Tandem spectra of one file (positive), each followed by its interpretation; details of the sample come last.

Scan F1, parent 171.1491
strong (>30%): 125.1075 [C7H13N2+ loss of C2H6O] 171.1492 [C9H19N2O+ precursor]
medium (5-30%): 72.0450 [C3H6NO+ loss of C6H13N] 89.0714 [C3H9N2O+ loss of C6H10] 126.0915 [C7H12NO+ loss of C2H7N] 142.0862 154.0865
weak (<5%): 83.0860 [C6H11+ loss of C3H8N2O] 114.0916 [C6H12NO+ loss of C3H7N] 126.1108
Which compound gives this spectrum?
Ion C9H19N2O+, likely [M+H]+ of C9H18N2O; structure open. Estimated probability 0.80. The spectrum may be mixed. Retention time: 13.0 min. Collision energy 35.

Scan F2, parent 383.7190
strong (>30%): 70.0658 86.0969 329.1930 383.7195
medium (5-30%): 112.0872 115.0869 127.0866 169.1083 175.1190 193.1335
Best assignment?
By mass alone: 169.1083 C7H13N4O+, 127.0866 C6H11N2O+, 115.0869 C5H11N2O+, 112.0872 C5H10N3+, 86.0969 C5H12N+, 70.0658 C4H8N+. Formula: undetermined. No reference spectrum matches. The spectrum may be mixed. Retention time: 12.9 min. Collision energy 35.

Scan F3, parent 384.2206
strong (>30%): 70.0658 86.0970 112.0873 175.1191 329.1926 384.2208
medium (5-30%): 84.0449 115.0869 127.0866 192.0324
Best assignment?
By mass alone: 127.0866 C6H11N2O+, 115.0869 C5H11N2O+, 112.0873 C5H10N3+, 86.0970 C5H12N+, 84.0449 C4H6NO+, 70.0658 C4H8N+. Formula: undetermined. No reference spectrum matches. The spectrum may be mixed. Retention time: 12.8 min. Collision energy 35.

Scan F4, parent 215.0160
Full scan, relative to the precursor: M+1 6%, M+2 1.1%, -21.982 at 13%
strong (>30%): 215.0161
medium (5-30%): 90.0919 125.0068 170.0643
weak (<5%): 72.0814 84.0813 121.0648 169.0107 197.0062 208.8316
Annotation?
Neutral losses: H2O to 197.0062, CH2O2 to 169.0107. Formula: undetermined. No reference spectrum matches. Retention time: 12.8 min. Collision energy 35.

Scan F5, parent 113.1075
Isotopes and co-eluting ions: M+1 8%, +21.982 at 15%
strong (>30%): 70.0658 [C4H8N+ loss of C2H5N] 79.0548 95.0607 96.0812 [C6H10N+ loss of NH3] 113.1076 [C6H13N2+ precursor]
medium (5-30%): 62.9617 68.0500 [C4H6N+ loss of C2H7N] 70.9170 73.9020 88.0047
What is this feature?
Best ion formula, uncertain: C6H13N2+. This spectrum alone may not be enough to confirm it. Estimated probability 0.82. Retention time: 12.7 min. Collision energy 35.
Ranked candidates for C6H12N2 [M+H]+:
- 6-aminohexanenitrile, N#CCCCCCN: 10%
- none of these: 90%

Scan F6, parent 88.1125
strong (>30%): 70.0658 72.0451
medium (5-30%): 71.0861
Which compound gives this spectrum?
Best ion formula, uncertain: C5H14N+. The spectrum may be mixed. Retention time: 12.9 min. Collision energy 35.

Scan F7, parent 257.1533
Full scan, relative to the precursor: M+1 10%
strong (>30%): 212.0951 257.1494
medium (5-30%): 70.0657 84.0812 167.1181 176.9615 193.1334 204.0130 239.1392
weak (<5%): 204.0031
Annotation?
Best ion formula, uncertain: C17H21O2+. This spectrum alone may not be enough to confirm it. Much of the strong signal is not assigned to this ion. Retention time: 13.1 min. Collision energy 35.

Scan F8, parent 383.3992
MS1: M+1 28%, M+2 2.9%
strong (>30%): 70.0658 [C4H8N+] 86.0969 [C5H12N+] 175.1189 329.1931
medium (5-30%): 84.0448 [C4H6NO+] 112.0871 115.0867 [C5H11N2O+] 158.0924 169.1081 193.1334
What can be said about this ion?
Best ion formula, uncertain: C24H51N2O+. Another ion of the same compound would help confirm this. Estimated probability 0.65. Retention time: 12.8 min. Collision energy 35.

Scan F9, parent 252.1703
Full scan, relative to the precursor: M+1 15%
strong (>30%): 84.0814 [C5H10N+] 123.0919 [C7H11N2+] 207.1496 [C12H19N2O+ loss of CH3NO] 252.1707 [C13H22N3O2+ precursor]
medium (5-30%): 70.0659 [C4H8N+] 102.0554 [C4H8NO2+] 106.1086 130.0864 [C6H12NO2+] 216.0871 234.0975
Identity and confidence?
Best ion formula, uncertain: C13H22N3O2+. This spectrum alone may not be enough to confirm it. Estimated probability 0.75. Retention time: 12.9 min. Collision energy 35.
Ranked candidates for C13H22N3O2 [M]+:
- CN(C)c1cc[n+](CCCCC(N)C(=O)O)cc1 (in silico): 12%
- none of these: 88%

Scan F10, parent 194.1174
strong (>30%): 72.0814 [C4H10N+] 123.0112 129.0184 194.1176 [C11H16NO2+ precursor]
medium (5-30%): 71.0736 135.0442 [C8H7O2+ loss of C3H9N] 139.0026 147.0805 [C10H11O+ loss of CH5NO] 148.0392 157.0132
Annotation?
Best ion formula, uncertain: C11H16NO2+. This spectrum alone may not be enough to confirm it. Estimated probability 0.84. The spectrum may be mixed. Retention time: 12.8 min. Collision energy 35.

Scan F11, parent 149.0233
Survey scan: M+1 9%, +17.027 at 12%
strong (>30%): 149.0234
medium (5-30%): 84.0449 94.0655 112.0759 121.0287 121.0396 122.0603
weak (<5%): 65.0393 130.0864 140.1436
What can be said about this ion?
Composition C8H5O3+; not identified further. This scan alone may not settle the call. Retention time: 13.2 min. Collision energy 35.

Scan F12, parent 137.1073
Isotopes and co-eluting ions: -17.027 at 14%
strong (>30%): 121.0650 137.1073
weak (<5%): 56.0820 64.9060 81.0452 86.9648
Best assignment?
Composition C8H13N2+; not identified further. This scan alone may not settle the call. Retention time: 12.9 min. Collision energy 35.

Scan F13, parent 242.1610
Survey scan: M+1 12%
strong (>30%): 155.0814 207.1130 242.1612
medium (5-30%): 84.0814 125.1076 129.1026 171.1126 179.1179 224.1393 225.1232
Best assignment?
By mass alone: 155.0814 C7H11N2O2+, 129.1026 C6H13N2O+, 125.1076 C7H13N2+. Formula: undetermined. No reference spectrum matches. Retention time: 13.1 min. Collision energy 35.

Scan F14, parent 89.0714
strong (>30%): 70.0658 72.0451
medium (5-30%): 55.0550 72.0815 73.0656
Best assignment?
Neutral losses: NH3 to 72.0451. By mass alone: 72.0451 C3H6NO+. Formula: undetermined. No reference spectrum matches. The spectrum may be mixed. Retention time: 13.0 min. Collision energy 35.

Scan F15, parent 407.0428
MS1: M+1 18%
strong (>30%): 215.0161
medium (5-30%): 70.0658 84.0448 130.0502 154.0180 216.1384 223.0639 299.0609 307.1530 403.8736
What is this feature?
By mass alone: 130.0502 C5H8NO3+, 84.0448 C4H6NO+, 70.0658 C4H8N+. Formula: undetermined. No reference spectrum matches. Retention time: 12.9 min. Collision energy 35.

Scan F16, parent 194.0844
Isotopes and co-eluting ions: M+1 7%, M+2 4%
strong (>30%): 72.0814 [C4H10N+] 194.0845 [C7H16NO3S+ precursor]
medium (5-30%): 123.0112 [C3H7O3S+ loss of C4H9N] 129.0184 135.0442 147.0805
weak (<5%): 71.0737 139.0024 157.0132 163.0389
Annotation?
Best ion formula, uncertain: C7H16NO3S+. Estimated probability 0.77. Retention time: 12.8 min. Collision energy 35.

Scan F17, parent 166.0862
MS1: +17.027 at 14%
strong (>30%): 120.0810 [C8H10N+ loss of CH2O2]
medium (5-30%): 166.0863 [C9H12NO2+ precursor]
weak (<5%): 67.9566 121.0841 131.0489 149.0234 149.1069 154.9859
What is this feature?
Tentatively Phenylalanine, NC(Cc1ccccc1)C(=O)O (C9H11NO2, [M+H]+). Estimated probability 0.65. Retention time: 12.8 min. Collision energy 35.
Ranked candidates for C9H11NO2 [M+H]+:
- Phenylalanine, NC(Cc1ccccc1)C(=O)O: 65%
- none of these: 35%

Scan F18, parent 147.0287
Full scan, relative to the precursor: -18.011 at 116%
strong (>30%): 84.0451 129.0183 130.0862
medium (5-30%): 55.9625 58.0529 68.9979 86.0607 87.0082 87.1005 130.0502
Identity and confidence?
Composition C5H7O5+; not identified further. May be an in-source fragment. Much of the strong signal is not assigned to this ion. Retention time: 12.8 min. Collision energy 35.

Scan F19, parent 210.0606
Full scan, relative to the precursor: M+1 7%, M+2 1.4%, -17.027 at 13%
strong (>30%): 125.0711 129.0183 [C5H5O4+ loss of CH7NO3] 147.0288 [C5H7O5+ loss of CH5NO2] 157.0132 [C6H5O5+ loss of 2 H2O + NH3]
medium (5-30%): 70.0658 84.0814 139.0025 154.0737 175.0238 [C6H7O6+ loss of H2O + NH3] 181.1333
Annotation?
Likely Citric acid, O=C(O)CC(O)(CC(=O)O)C(=O)O (C6H8O7, [M+NH4]+). Likely class: Carboxylic acids and derivatives. Estimated probability 0.89. Retention time: 12.7 min. Collision energy 35.
Ranked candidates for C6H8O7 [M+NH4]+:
- Citric acid, O=C(O)CC(O)(CC(=O)O)C(=O)O: 89%
- none of these: 11%

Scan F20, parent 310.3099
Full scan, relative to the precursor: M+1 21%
strong (>30%): 57.0706 [C4H9+] 69.0706 [C5H9+] 81.0704 [C6H9+] 83.0862 [C6H11+] 84.0814 [C5H10N+] 95.0860 [C7H11+] 97.1016 [C7H13+] 135.1169 [C10H15+] 226.1272 310.3102 [C20H40NO+ precursor]
Annotation?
Composition C20H40NO+; not identified further. Estimated probability 0.99. Retention time: 13.0 min. Collision energy 35.

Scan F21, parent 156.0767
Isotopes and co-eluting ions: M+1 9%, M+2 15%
strong (>30%): 110.0716 [C5H8N3+ loss of CH2O2]
medium (5-30%): 68.9978 [C3HO2+ loss of C3H9N3] 111.0079 138.0551 139.0025 156.0768 [C6H10N3O2+ precursor]
weak (<5%): 65.0877 95.0608 [C5H7N2+ loss of CH3NO2] 111.0443 128.0800
What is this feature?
Tentatively histidine, NC(Cc1c[nH]cn1)C(=O)O (C6H9N3O2, [M+H]+). Likely class: Carboxylic acids and derivatives. This scan alone may not settle the call. Estimated probability 0.63. Retention time: 12.8 min. Collision energy 35.
Ranked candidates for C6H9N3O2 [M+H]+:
- histidine, NC(Cc1c[nH]cn1)C(=O)O: 63%
- none of these: 37%

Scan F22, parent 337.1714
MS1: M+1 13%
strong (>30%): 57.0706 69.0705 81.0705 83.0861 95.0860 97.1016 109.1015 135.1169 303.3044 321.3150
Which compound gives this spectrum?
Formula candidates: C12H25N4O7+, score 0.58. The first would be C12H24N4O7 as [M+H]+. Under C12H25N4O7+: main product ions: 135.1169 C10H15+, 109.1015 C8H13+, 97.1016 C7H13+, 95.0860 C7H11+, 83.0861 C6H11+, 81.0705 C6H9+, 69.0705 C5H9+, 57.0706 C4H9+. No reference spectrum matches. Retention time: 12.8 min. Collision energy 35.

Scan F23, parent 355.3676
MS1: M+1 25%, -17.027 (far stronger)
strong (>30%): 69.0706 [C5H9+] 81.0705 [C6H9+] 83.0861 [C6H11+] 97.1016 [C7H13+] 109.1016 [C8H13+] 304.8743 321.3147 338.3412
medium (5-30%): 57.0707 [C4H9+] 303.3045
What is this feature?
Composition C22H47N2O+; not identified further. Estimated probability 0.98. Retention time: 12.9 min. Collision energy 35.

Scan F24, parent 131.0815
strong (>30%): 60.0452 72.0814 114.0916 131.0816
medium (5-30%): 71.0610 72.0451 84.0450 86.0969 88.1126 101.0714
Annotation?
Ion C5H11N2O2+, likely [M+H]+ of C5H10N2O2; structure open. The spectrum may be mixed. Retention time: 13.2 min. Collision energy 35.

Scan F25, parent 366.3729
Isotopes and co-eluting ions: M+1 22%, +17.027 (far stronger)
strong (>30%): 83.0861 [C6H11+] 178.0724
medium (5-30%): 69.0706 [C5H9+] 70.0658 [C4H8N+] 84.0450 [C4H6NO+] 97.1017 [C7H13+] 130.0499 135.1169 [C10H15+] 331.3358 [C24H43+ loss of H2O + NH3] 366.3736 [C24H48NO+ precursor]
What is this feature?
Best ion formula, uncertain: C24H48NO+. Estimated probability 0.78. Retention time: 12.8 min. Collision energy 35.

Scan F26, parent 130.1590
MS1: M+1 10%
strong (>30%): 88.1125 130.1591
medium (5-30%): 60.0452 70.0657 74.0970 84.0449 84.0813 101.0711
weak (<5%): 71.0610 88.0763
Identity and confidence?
Composition C8H20N+; not identified further. Retention time: 12.7 min. Collision energy 35.

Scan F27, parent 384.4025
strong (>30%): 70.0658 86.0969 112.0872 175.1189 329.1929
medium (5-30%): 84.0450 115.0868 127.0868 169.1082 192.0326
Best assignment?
By mass alone: 169.1082 C7H13N4O+, 127.0868 C6H11N2O+, 115.0868 C5H11N2O+, 112.0872 C5H10N3+, 86.0969 C5H12N+, 84.0450 C4H6NO+, 70.0658 C4H8N+. Formula: undetermined. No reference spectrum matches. The spectrum may be mixed. Retention time: 12.8 min. Collision energy 35.

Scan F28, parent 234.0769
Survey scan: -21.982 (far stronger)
strong (>30%): 128.0708 [C6H10NO2+] 144.9930 [C3H6NaO3S+ loss of C4H11NO] 234.0773 [C7H17NNaO4S+ precursor]
medium (5-30%): 84.0814 [C5H10N+] 112.0734 [C4H11NNaO+] 130.0503 [C5H8NO3+] 160.9356 174.0761 206.9252 216.0869
What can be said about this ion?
Ion C7H17NNaO4S+, likely [M+Na]+ of C7H17NO4S; structure open. This scan alone may not settle the call. Estimated probability 0.92. Retention time: 12.9 min. Collision energy 35.
Ranked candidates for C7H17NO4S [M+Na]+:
- C[N+](C)(CCO)CCCS(=O)(=O)[O-]: 48%
- none of these: 52%

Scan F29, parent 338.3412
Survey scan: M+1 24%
strong (>30%): 57.0706 [C4H9+] 69.0706 [C5H9+] 81.0705 [C6H9+] 83.0861 [C6H11+] 95.0860 [C7H11+] 97.1016 [C7H13+] 135.1169 [C10H15+] 303.3044 [C22H39+ loss of H2O + NH3] 321.3151 [C22H41O+ loss of NH3] 338.3415 [C22H44NO+ precursor]
Which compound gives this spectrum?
Ion C22H44NO+, likely [M+H]+ of C22H43NO; structure open. Estimated probability 0.96. Retention time: 12.8 min. Collision energy 35.

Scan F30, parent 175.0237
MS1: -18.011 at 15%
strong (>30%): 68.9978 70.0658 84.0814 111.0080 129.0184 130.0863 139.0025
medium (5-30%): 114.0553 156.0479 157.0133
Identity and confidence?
Neutral losses: H2O to 157.0133, 2 H2O to 139.0025, CH2O2 to 129.0184, CH2O2 + H2O to 111.0080. By mass alone: 129.0184 C5H5O4+, 111.0080 C5H3O3+. Formula: undetermined. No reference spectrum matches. Retention time: 12.8 min. Collision energy 35.

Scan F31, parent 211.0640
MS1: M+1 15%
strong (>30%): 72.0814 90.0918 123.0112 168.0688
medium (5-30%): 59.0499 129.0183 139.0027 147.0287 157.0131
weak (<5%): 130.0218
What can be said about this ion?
Composition C6H12NO7+; not identified further. Likely class: Carboxylic acids and derivatives. What was isolated is the M+1 isotope of that ion. Estimated probability 0.98. Retention time: 12.7 min. Collision energy 35.

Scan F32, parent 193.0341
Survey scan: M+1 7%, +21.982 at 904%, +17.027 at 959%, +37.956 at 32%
strong (>30%): 72.0814 129.0183 [C5H5O4+ loss of CH2O2 + H2O] 139.0026 157.0132 [C6H5O5+ loss of 2 H2O]
medium (5-30%): 111.0079 [C5H3O3+ loss of CH6O4] 123.0112 135.0439 147.0287 [C5H7O5+ loss of CH2O2] 148.0392 176.9615
What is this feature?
Likely Citric acid, O=C(O)CC(O)(CC(=O)O)C(=O)O (C6H8O7, [M+H]+). Estimated probability 0.72. Retention time: 12.8 min. Collision energy 35.
Ranked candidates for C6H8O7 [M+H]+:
- Citric acid, O=C(O)CC(O)(CC(=O)O)C(=O)O: 72%
- 2-(dioxiran-3-ylmethyl)-2-hydroxybutanedioic acid, O=C(O)CC(O)(CC1OO1)C(=O)O: 12%
- 2-[(3R)-3,5,5-trihydroxy-2-oxooxolan-3-yl]acetic acid, O=C(O)CC1(O)CC(O)(O)OC1=O: 4%
- none of these: 12%

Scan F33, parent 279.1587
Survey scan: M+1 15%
strong (>30%): 149.0233 [C8H5O3+]
weak (<5%): 57.0706 [C4H9+] 70.0658 84.0814 129.1023 135.8188 150.0266 157.1311 158.0629 166.9494
Best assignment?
Tentatively Dibutyl phthalate, CCCCOC(=O)c1ccccc1C(=O)OCCCC or a related isomer (C16H22O4, [M+H]+). This scan alone may not settle the call. Estimated probability 0.63. Retention time: 13.0 min. Collision energy 35.
Ranked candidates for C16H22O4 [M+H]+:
- Dibutyl phthalate, CCCCOC(=O)c1ccccc1C(=O)OCCCC: 63%
- Diisobutyl phthalate, CC(C)COC(=O)c1ccccc1C(=O)OCC(C)C: 7%
- none of these: 30%

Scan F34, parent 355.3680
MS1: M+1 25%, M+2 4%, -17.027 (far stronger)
strong (>30%): 57.0706 [C4H9+] 69.0706 [C5H9+] 83.0862 [C6H11+] 95.0860 [C7H11+] 97.1018 [C7H13+] 121.1014 [C9H13+] 135.1169 [C10H15+] 303.3048 321.3149 338.3418 [C22H44NO+ loss of NH3]
What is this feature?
A weak lead: FA 22:1 amide, C22H43NO, [M+NH4]+. Estimated probability 0.83. Retention time: 13.3 min. Collision energy 35.

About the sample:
Species: Bacteroides thetaiotaomicron
Instrument: Thermo Q-Exactive HF
Sample: time: 24 h; treatment: 13C-labelled inulin tracer; material: microbial cells; method: HILIC-HRMS; strain: ATCC 29148; sample source: Bacteroides thetaiotaomicron cells
Title: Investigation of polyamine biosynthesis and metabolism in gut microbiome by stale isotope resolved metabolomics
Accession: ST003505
